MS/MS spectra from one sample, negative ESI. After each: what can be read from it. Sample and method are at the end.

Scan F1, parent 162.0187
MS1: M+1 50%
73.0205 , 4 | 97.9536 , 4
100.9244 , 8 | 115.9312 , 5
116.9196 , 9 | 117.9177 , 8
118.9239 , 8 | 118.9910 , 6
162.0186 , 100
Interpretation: Likely inorganic or metal-containing ion. (p = 0.80). Elutes at 11.8 min. Collision energy 21.5.

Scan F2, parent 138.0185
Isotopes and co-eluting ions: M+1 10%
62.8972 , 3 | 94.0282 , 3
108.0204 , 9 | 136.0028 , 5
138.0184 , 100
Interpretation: Likely inorganic or metal-containing ion. This scan alone may not settle the call. (p = 0.78). Elutes at 11.8 min. Collision energy 21.5.

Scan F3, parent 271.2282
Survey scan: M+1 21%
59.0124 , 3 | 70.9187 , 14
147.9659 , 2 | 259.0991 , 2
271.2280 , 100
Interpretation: Ion formula probably C16H31O3-. This scan alone may not settle the call. Elutes at 11.8 min. Collision energy 21.5.

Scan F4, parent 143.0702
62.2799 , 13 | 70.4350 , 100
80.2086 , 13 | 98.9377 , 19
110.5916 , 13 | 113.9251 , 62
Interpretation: Likely inorganic or metal-containing ion. (p = 0.80) The spectrum may be mixed. Elutes at 11.8 min. Collision energy 21.5.

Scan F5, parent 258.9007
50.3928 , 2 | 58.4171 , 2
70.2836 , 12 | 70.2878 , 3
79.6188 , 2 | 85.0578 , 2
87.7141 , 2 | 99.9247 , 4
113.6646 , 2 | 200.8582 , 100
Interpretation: Likely inorganic or metal-containing ion. This scan alone may not settle the call. (p = 0.78). Elutes at 11.9 min. Collision energy 21.5.

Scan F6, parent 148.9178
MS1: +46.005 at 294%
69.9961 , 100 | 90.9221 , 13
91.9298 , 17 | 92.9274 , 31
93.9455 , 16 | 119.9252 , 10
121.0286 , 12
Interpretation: Likely inorganic or metal-containing ion. (p = 0.80). Elutes at 11.9 min. Collision energy 21.5.

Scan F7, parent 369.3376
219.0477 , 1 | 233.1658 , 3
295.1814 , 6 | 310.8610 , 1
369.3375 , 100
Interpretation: The ion is C23H45O3-. This scan alone may not settle the call. The spectrum may be mixed. Elutes at 11.8 min. Collision energy 21.5.

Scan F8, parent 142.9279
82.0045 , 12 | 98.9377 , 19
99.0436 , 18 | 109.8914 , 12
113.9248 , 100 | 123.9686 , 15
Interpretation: Likely inorganic or metal-containing ion. (p = 0.80) The spectrum may be mixed. Elutes at 11.9 min. Collision energy 21.5.

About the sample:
Source: Solanum lycopersicum
MS platform: Thermo Q Exactive Plus Orbitrap
Preparation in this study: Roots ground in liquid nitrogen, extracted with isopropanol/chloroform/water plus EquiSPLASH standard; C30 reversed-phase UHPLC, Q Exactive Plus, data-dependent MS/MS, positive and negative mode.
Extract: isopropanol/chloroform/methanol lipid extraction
Treatment: hypoxia (48 h waterlogging)
Strain: Moneymaker
Material: roots
Method: C30 reversed phase, negative mode
Dataset: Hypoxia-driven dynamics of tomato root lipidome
